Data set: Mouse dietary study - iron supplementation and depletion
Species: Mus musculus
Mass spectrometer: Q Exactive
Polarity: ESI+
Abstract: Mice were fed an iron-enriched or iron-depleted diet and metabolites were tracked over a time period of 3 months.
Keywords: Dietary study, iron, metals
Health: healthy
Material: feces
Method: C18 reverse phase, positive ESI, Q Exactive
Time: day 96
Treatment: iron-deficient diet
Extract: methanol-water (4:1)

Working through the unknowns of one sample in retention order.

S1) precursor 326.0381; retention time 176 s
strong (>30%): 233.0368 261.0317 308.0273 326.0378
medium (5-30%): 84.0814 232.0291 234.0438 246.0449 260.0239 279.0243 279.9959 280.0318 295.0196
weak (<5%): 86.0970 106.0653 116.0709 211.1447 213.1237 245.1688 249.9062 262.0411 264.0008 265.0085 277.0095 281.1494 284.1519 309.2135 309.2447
[M+H]+ of C11H11N5O3S2, probably Urothion, CSc1c(C(O)CO)sc2nc3nc(N)[nH]c(=O)c3nc12. Class: Pteridines and derivatives. Confidence 0.76.
Peak assignments: 232.0291 C9H6N5OS+ (loss of C2H6O2S); 233.0368 C9H7N5OS+•; 246.0449 C10H8N5OS+ (loss of CH4O2S); 260.0239 C10H6N5O2S+ (loss of CH6OS); 261.0317 C10H7N5O2S+•; 262.0411 C10H8N5O2S+ (loss of CH4OS); 264.0008 C9H6N5OS2+ from *c1sc2nc3nc(N)[nH]c(=O)c3nc2c1SC; 279.0243 C10H9N5OS2+•; 279.9959 C9H6N5O2S2+ (loss of C2H6O); 280.0318 C10H10N5OS2+ (loss of CH2O2); 295.0196 C10H9N5O2S2+•; 308.0273 C11H10N5O2S2+ (loss of H2O); 326.0378 precursor
Possible structures for C11H11N5O3S2 [M+H]+ (probability): 76% Urothion, CSc1c(C(O)CO)sc2nc3nc(N)[nH]c(=O)c3nc12; 24% not listed

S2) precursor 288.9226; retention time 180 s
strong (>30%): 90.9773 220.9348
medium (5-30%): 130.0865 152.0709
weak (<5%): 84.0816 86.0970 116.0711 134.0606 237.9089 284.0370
Reads as inorganic or metal-containing ion. A better scan would help confirm this. Confidence 0.78.

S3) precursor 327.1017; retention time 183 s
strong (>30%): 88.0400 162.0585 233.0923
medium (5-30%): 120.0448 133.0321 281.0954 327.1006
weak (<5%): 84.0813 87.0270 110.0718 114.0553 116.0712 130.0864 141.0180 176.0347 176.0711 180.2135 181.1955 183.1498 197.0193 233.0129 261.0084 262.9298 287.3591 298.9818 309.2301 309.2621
Likely formula C14H18N2O5S ([M+H]+, ion C14H19N2O5S+). Class: Carboxylic acids and derivatives. Confidence 0.84.
Peak assignments: 88.0400 C3H6NO2+; 120.0448 C7H6NO+; 133.0321 C5H9O2S+; 162.0585 C6H12NO2S+; 233.0923 C12H13N2O3+ (loss of C2H6O2S); 281.0954 C13H17N2O3S+ (loss of CH2O2); 327.1006 precursor

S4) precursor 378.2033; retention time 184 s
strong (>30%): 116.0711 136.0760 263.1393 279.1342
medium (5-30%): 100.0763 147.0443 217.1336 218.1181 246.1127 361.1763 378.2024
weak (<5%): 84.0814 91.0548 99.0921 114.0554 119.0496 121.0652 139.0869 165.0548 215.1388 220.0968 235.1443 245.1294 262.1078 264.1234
Tentatively Val-Tyr-Pro, CC(C)C(N)C(=O)NC(Cc1ccc(O)cc1)C(=O)N1CCCC1C(=O)O or a related isomer (C19H27N3O5, [M+H]+). Class: Carboxylic acids and derivatives. Confidence 0.52.
Peak assignments: 100.0763 C5H10NO+; 114.0554 C5H8NO2+; 116.0711 C5H10NO2+; 119.0496 C8H7O+; 136.0760 C8H10NO+; 147.0443 C9H7O2+; 217.1336 C13H17N2O+; 218.1181 C13H16NO2+; 246.1127 C14H16NO3+; 262.1078 C14H16NO4+; 263.1393 C14H19N2O3+; 279.1342 C14H19N2O4+ (loss of C5H9NO); 361.1763 C19H25N2O5+ (loss of NH3); 378.2024 precursor
Possible structures for C19H27N3O5 [M+H]+ (probability): 13% Val-Tyr-Pro, CC(C)C(N)C(=O)NC(Cc1ccc(O)cc1)C(=O)N1CCCC1C(=O)O; 11% NCCCCC(=O)NC(Cc1ccc(O)cc1)C(=O)N1CCCC1C(=O)O (in silico); 7% Tyr-Val-Pro, CC(C)C(NC(=O)C(N)Cc1ccc(O)cc1)C(=O)N1CCCC1C(=O)O; 69% not listed

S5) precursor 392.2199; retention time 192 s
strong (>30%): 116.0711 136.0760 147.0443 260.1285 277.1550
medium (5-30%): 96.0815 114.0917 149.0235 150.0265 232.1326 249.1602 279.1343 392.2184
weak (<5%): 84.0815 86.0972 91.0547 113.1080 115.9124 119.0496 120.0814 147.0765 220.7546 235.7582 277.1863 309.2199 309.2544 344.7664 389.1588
Tentatively Leu-Tyr-Pro, CC(C)CC(N)C(=O)NC(Cc1ccc(O)cc1)C(=O)N1CCCC1C(=O)O or a related isomer (C20H29N3O5, [M+H]+). Class: Carboxylic acids and derivatives. Confidence 0.51.
Peak assignments: 96.0815 C6H10N+; 114.0917 C6H12NO+; 116.0711 C5H10NO2+; 136.0760 C8H10NO+; 147.0443 C9H7O2+; 149.0235 C8H5O3+; 249.1602 C14H21N2O2+; 260.1285 C15H18NO3+; 277.1550 C15H21N2O3+; 279.1343 C14H19N2O4+; 392.2184 precursor
Possible structures for C20H29N3O5 [M+H]+ (probability): 8% Leu-Tyr-Pro, CC(C)CC(N)C(=O)NC(Cc1ccc(O)cc1)C(=O)N1CCCC1C(=O)O; 5% Ile-Tyr-Pro, CCC(C)C(N)C(=O)NC(Cc1ccc(O)cc1)C(=O)N1CCCC1C(=O)O; 4% Tyr-Ile-Pro, CCC(C)C(NC(=O)C(N)Cc1ccc(O)cc1)C(=O)N1CCCC1C(=O)O; 4% Tyr-Leu-Pro, CC(C)CC(NC(=O)C(N)Cc1ccc(O)cc1)C(=O)N1CCCC1C(=O)O; 3% NCCCCCC(=O)NC(Cc1ccc(O)cc1)C(=O)N1CCCC1C(=O)O (in silico); 76% not listed

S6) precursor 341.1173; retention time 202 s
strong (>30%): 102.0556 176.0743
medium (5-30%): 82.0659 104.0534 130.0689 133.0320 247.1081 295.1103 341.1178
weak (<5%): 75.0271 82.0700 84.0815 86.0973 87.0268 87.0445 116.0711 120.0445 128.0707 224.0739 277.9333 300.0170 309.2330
Ion formula probably C15H21N2O5S+. Confidence 0.60.
Peak assignments: 82.0659 C5H8N+; 102.0556 C4H8NO2+; 104.0534 C4H10NS+; 130.0689 C6H12NS+; 133.0320 C5H9O2S+; 176.0743 C7H14NO2S+; 247.1081 C13H15N2O3+ (loss of C2H6O2S); 341.1178 precursor

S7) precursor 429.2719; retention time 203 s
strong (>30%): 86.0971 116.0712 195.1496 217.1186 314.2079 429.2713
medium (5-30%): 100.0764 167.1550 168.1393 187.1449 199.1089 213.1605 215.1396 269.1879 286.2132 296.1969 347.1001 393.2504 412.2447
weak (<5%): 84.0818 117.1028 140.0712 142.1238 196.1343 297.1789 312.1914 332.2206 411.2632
Likely formula C20H36N4O6 ([M+H]+, ion C20H37N4O6+). Confidence 0.85.
Peak assignments: 84.0818 C5H10N+; 86.0971 C5H12N+; 100.0764 C5H10NO+; 116.0712 C5H10NO2+; 140.0712 C7H10NO2+; 142.1238 C8H16NO+; 167.1550 C10H19N2+; 168.1393 C10H18NO+; 187.1449 C9H19N2O2+; 195.1496 C11H19N2O+; 196.1343 C11H18NO2+; 199.1089 C9H15N2O3+; 213.1605 C11H21N2O2+; 215.1396 C10H19N2O3+; 217.1186 C9H17N2O4+; 269.1879 C14H25N2O3+; 286.2132 C14H28N3O3+; 296.1969 C15H26N3O3+; 297.1789 C10H25N4O6+; 314.2079 C15H28N3O4+; 393.2504 C20H33N4O4+ (loss of 2 H2O); 412.2447 C20H34N3O6+ (loss of NH3); 429.2713 precursor

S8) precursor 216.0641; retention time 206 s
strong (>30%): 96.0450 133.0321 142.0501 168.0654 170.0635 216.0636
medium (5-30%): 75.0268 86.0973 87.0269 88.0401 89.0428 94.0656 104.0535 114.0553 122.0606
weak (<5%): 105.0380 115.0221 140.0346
By mass alone: 142.0501 C6H8NO3+, 122.0606 C7H8NO+, 114.0553 C5H8NO2+, 96.0450 C5H6NO+, 94.0656 C6H8N+, 88.0401 C3H6NO2+.

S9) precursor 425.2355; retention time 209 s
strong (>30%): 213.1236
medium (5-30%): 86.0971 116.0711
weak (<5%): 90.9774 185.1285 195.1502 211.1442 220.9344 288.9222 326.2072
The ion at 213.1236 would be the monomer if this is a proton-bound dimer. By mass alone: 116.0711 C5H10NO2+, 86.0971 C5H12N+. Commonly read as 86.0971 (leucine or isoleucine immonium), though other structures fit.

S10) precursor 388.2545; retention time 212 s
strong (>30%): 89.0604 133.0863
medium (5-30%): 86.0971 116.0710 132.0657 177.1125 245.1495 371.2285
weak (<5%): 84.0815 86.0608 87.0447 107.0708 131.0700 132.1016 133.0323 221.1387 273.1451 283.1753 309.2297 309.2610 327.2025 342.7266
[M+NH4]+ of C16H34O9, probably Octaethylene glycol, OCCOCCOCCOCCOCCOCCOCCOCCO. Class: Organooxygen compounds. Confidence 0.89.
Peak assignments: 89.0604 C4H9O2+ from *CCOCCO; 133.0863 C6H13O3+ from *CCOCCOCCO; 177.1125 C8H17O4+ from *CCOCCOCCOCCO; 371.2285 C16H35O9+ (loss of NH3)
Possible structures for C16H34O9 [M+NH4]+ (probability): 89% Octaethylene glycol, OCCOCCOCCOCCOCCOCCOCCOCCO; 11% not listed

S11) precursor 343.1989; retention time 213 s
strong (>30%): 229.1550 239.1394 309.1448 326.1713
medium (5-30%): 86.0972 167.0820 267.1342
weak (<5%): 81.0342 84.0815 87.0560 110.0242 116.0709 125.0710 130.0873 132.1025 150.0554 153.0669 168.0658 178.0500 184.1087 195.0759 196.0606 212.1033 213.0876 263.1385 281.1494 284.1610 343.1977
Ion formula probably C15H27N4O5+. Confidence 0.77.
Peak assignments: 86.0972 C5H12N+; 167.0820 C8H11N2O2+; 212.1033 C9H14N3O3+; 229.1550 C11H21N2O3+; 239.1394 C12H19N2O3+; 267.1342 C13H19N2O4+ (loss of C2H8N2O); 284.1610 C13H22N3O4+ (loss of C2H5NO); 326.1713 C15H24N3O5+ (loss of NH3); 343.1977 precursor

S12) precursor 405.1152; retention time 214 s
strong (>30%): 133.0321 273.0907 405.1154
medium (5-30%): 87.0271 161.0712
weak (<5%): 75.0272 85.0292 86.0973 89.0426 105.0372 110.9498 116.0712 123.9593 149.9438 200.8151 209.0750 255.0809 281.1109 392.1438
Ranked ion formulas (unconfirmed): C16H25N2O6S2+, score 0.52; C19H22ClN4O2S+, score 0.30; C18H22N4O3PS+, score 0.18. The first would be C16H24N2O6S2 as [M+H]+. If C16H25N2O6S2+: fragment formulas: 273.0907 C11H17N2O4S+, 209.0750 C10H13N2OS+, 161.0712 C9H9N2O+, 133.0321 C5H9O2S+, 116.0712 C5H10NO2+, 87.0271 C4H7S+.

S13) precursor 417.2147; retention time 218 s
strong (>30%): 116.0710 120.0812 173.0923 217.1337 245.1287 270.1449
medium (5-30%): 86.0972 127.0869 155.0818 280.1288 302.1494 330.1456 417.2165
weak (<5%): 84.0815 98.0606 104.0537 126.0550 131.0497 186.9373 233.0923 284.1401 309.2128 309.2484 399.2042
Likely NC(Cc1ccccc1)C(=O)N1CCCC1C(=O)NCC(=O)N1CCCC1C(=O)O or a close isomer (C21H28N4O5, [M+H]+). Class: Polypeptides. Confidence 0.75.
Peak assignments: 86.0972 C5H12N+; 116.0710 C5H10NO2+; 120.0812 C8H10N+; 127.0869 C6H11N2O+; 155.0818 C7H11N2O2+; 173.0923 C7H13N2O3+; 217.1337 C13H17N2O+; 245.1287 C14H17N2O2+; 270.1449 C12H20N3O4+; 280.1288 C13H18N3O4+; 284.1401 C16H18N3O2+; 302.1494 C16H20N3O3+; 330.1456 C17H20N3O4+ (loss of C4H9NO); 399.2042 C21H27N4O4+ (loss of H2O); 417.2165 precursor
Possible structures for C21H28N4O5 [M+H]+ (probability): 75% NC(Cc1ccccc1)C(=O)N1CCCC1C(=O)NCC(=O)N1CCCC1C(=O)O; 25% not listed

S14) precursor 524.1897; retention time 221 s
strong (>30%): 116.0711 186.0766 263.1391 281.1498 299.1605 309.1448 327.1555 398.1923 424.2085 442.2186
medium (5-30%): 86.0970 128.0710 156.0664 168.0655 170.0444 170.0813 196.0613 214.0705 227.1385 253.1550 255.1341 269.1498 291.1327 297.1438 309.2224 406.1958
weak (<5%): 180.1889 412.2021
By mass alone: 156.0664 C7H10NO3+, 128.0710 C6H10NO2+, 116.0711 C5H10NO2+, 86.0970 C5H12N+.

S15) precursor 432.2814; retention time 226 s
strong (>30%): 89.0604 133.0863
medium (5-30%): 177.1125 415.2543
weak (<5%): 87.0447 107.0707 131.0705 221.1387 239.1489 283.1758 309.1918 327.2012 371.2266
[M+NH4]+ of C18H38O10, probably Nonaethylene glycol, OCCOCCOCCOCCOCCOCCOCCOCCOCCO. Class: Organooxygen compounds. Confidence 0.88.
Peak assignments: 87.0447 C4H7O2+; 89.0604 C4H9O2+ from *CCOCCO; 133.0863 C6H13O3+ from *CCOCCOCCO; 177.1125 C8H17O4+ from *CCOCCOCCOCCO; 415.2543 C18H39O10+ (loss of NH3)
Possible structures for C18H38O10 [M+NH4]+ (probability): 88% Nonaethylene glycol, OCCOCCOCCOCCOCCOCCOCCOCCOCCO; 12% not listed

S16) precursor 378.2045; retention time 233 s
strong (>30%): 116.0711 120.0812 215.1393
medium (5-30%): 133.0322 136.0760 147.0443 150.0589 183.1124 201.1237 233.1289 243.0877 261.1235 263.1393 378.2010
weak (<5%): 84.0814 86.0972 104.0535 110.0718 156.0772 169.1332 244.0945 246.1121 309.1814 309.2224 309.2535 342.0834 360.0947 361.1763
By mass alone: 136.0760 C8H10NO+, 120.0812 C8H10N+, 116.0711 C5H10NO2+. Commonly read as 136.0760 (tyrosine immonium), 120.0812 (phenylalanine immonium), though other structures fit. Ranked ion formulas (unconfirmed): C16H32N3O5S+, score 0.12.

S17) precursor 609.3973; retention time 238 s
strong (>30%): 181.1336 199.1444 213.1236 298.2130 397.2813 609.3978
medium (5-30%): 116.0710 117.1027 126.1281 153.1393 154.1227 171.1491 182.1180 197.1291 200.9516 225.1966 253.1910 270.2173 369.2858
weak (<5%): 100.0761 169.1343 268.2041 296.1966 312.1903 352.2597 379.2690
By mass alone: 153.1393 C9H17N2+, 126.1281 C8H16N+, 117.1027 C5H13N2O+, 116.0710 C5H10NO2+. Ranked ion formulas (unconfirmed): C30H53N6O7+, score 0.11.

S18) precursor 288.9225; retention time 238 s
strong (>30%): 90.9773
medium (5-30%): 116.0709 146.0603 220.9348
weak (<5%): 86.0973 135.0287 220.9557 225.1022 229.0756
Reads as inorganic or metal-containing ion. A better scan would help confirm this. Confidence 0.78.

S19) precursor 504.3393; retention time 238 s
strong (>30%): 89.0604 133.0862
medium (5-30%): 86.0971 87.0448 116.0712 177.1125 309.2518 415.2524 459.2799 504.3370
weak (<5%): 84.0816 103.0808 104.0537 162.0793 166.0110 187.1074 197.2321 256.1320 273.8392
Tentatively CCOCCOCCOCCOCCOCCOCCOCCOCCOCCOCCO (C22H46O11, [M+NH4]+). Class: Organooxygen compounds. Confidence 0.62.
Peak assignments: 87.0448 C4H7O2+; 89.0604 C4H9O2+; 133.0862 C6H13O3+; 177.1125 C8H17O4+; 459.2799 C20H43O11+ (loss of C2H7N); 504.3370 precursor
Possible structures for C22H46O11 [M+NH4]+ (probability): 62% CCOCCOCCOCCOCCOCCOCCOCCOCCOCCOCCO; 3% OCCOCCOCCOCCOCCCCOCCOCCOCCOCCOCCO; 35% not listed
